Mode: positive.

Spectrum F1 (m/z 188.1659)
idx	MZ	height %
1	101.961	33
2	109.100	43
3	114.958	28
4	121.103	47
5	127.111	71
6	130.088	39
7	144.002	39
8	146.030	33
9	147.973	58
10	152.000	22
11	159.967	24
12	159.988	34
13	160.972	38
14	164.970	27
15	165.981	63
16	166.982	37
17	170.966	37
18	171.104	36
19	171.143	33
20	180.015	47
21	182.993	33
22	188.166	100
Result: Ion C10H22NO2+, likely [M+H]+ of C10H21NO2; structure open. Much of the strong signal is not assigned to this ion. It comes off at 61 s.

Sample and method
Sample origin: Pan troglodytes
Acquired on: maXis
Preparation in this study: Skin swabs extracted; C18 reversed-phase LC-MS/MS, positive mode, maXis qTOF.
Method: C18 reversed-phase, positive mode, maXis
Material: skin swab
Dataset: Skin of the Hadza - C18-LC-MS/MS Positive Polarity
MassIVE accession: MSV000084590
